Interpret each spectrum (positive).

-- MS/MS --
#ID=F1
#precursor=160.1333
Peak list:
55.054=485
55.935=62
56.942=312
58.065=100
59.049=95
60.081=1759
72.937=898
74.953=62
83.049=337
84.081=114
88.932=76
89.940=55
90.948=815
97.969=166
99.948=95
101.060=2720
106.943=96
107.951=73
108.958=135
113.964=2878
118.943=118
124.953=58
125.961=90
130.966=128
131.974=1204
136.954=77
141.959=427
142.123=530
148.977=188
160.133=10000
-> The ion is C8H18NO2+. tR 1.0 min.

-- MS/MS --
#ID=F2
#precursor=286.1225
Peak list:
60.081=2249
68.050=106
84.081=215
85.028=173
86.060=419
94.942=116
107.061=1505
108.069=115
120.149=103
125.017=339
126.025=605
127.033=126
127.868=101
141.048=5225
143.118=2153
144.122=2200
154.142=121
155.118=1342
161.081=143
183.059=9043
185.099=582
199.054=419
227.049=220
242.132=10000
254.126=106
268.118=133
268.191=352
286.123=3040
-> Tentative composition C12H20N3O3S+. tR 1.0 min.
Annotated peaks: m/z 60.081 C3H10N+; m/z 86.060 C4H8NO+; m/z 107.061 C6H7N2+; m/z 141.048 C6H9N2S+; m/z 143.118 C7H15N2O+; m/z 155.118 C8H15N2O+; m/z 183.059 C8H11N2OS+; m/z 199.054 C8H11N2O2S+ loss of C4H9NO; m/z 242.132 C11H20N3OS+ loss of CO2; m/z 286.123 C12H20N3O3S+ (precursor)

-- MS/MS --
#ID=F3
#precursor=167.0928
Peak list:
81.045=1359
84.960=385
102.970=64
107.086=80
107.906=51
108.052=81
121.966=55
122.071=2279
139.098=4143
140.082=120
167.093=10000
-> [M+H]+ of C7H10N4O; best candidate, uncertain: 4-amino-5-formamidomethyl-2-methylpyrimidine, Cc1ncc(CNC=O)c(N)n1. tR 1.0 min.
Annotated peaks: m/z 81.045 C4H5N2+ loss of C3H6N2O; m/z 122.071 C6H8N3+ loss of CH3NO; m/z 139.098 C6H11N4+ loss of CO; m/z 167.093 C7H11N4O+ (precursor)
Possible structures for C7H10N4O [M+H]+ (probability): 4-amino-5-formamidomethyl-2-methylpyrimidine, Cc1ncc(CNC=O)c(N)n1 (0.65); not listed (0.35)

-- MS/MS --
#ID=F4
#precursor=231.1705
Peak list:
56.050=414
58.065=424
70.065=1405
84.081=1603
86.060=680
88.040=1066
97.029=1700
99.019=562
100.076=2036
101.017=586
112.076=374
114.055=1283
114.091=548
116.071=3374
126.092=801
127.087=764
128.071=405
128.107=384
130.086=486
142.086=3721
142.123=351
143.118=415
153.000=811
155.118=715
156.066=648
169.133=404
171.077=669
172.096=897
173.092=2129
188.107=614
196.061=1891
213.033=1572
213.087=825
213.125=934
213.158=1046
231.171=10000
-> Tentative composition C11H23N2O3+. tR 1.1 min.
Annotated peaks: m/z 56.050 C3H6N+; m/z 58.065 C3H8N+; m/z 70.065 C4H8N+; m/z 84.081 C5H10N+; m/z 86.060 C4H8NO+; m/z 88.040 C3H6NO2+; m/z 97.029 C5H5O2+; m/z 99.019 C3H3N2O2+; m/z 100.076 C5H10NO+; m/z 112.076 C6H10NO+; m/z 114.055 C5H8NO2+; m/z 114.091 C6H12NO+; m/z 116.071 C5H10NO2+; m/z 126.092 C7H12NO+; m/z 127.087 C6H11N2O+; m/z 128.071 C6H10NO2+; m/z 128.107 C7H14NO+; m/z 130.086 C6H12NO2+; m/z 142.086 C7H12NO2+ loss of C4H11NO; m/z 142.123 C8H16NO+ loss of C3H7NO2; m/z 143.118 C7H15N2O+ loss of C4H8O2; m/z 155.118 C8H15N2O+ loss of C3H8O2; m/z 169.133 C9H17N2O+ loss of C2H6O2; m/z 172.096 C8H14NO3+ loss of C3H9N; m/z 173.092 C7H13N2O3+ loss of C4H10; m/z 231.171 C11H23N2O3+ (precursor)

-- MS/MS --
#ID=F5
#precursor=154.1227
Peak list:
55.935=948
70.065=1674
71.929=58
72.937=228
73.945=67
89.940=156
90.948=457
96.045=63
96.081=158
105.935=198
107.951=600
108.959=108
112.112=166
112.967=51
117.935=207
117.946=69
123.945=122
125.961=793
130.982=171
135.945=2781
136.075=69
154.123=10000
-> C9H16NO+; most likely C9H15NO as [M+H]+. No structure assigned. tR 1.0 min.

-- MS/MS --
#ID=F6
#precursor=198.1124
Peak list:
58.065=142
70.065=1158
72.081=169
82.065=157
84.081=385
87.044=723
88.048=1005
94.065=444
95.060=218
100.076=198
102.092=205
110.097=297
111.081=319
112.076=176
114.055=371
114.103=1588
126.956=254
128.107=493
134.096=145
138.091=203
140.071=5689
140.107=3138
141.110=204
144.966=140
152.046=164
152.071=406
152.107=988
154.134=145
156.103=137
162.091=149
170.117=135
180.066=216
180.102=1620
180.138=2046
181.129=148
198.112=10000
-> C10H16NO3+; most likely C10H15NO3 as [M+H]+. No structure assigned. tR 1.1 min.
Annotated peaks: m/z 70.065 C4H8N+; m/z 84.081 C5H10N+; m/z 87.044 C4H7O2+; m/z 94.065 C6H8N+; m/z 110.097 C7H12N+ loss of C3H4O3; m/z 111.081 C7H11O+ loss of C3H5NO2; m/z 114.055 C5H8NO2+ loss of C5H8O; m/z 128.107 C7H14NO+ loss of C3H2O2; m/z 140.071 C7H10NO2+ loss of C3H6O; m/z 140.107 C8H14NO+ loss of C2H2O2; m/z 152.071 C8H10NO2+ loss of C2H6O; m/z 152.107 C9H14NO+ loss of CH2O2; m/z 180.102 C10H14NO2+ loss of H2O; m/z 198.112 C10H16NO3+ (precursor)
Possible structures for C10H15NO3 [M+H]+ (probability): 1-[(Z)-4-oxopent-2-en-2-yl]pyrrolidine-2-carboxylic acid, CC(=O)C=C(C)N1CCCC1C(=O)O (0.10); not listed (0.90)

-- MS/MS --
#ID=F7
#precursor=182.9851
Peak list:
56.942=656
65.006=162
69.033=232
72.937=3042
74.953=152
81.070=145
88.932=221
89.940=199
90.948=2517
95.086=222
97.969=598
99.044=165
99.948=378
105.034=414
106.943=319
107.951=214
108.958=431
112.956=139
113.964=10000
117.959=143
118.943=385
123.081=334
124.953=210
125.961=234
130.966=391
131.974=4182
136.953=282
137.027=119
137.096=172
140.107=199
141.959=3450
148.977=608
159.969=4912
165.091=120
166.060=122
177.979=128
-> Reads as inorganic or metal-containing ion. tR 1.0 min.

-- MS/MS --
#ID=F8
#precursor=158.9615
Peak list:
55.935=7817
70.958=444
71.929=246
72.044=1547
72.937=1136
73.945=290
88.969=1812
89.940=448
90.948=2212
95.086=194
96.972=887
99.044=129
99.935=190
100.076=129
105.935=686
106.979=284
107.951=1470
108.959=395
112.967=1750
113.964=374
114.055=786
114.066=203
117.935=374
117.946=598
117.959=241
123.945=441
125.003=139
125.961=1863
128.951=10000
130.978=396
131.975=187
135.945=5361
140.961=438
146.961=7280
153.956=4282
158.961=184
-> Reads as inorganic or metal-containing ion. tR 1.0 min.

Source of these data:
Organism listed for the study: Cyanobacteria
Acquired on: Q Exactive
Study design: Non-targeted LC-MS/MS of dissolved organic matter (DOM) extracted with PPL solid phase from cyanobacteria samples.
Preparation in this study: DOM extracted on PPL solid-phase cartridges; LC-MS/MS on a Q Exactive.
Extract: PPL solid phase extraction
Material: dissolved organic matter PPL extract
Data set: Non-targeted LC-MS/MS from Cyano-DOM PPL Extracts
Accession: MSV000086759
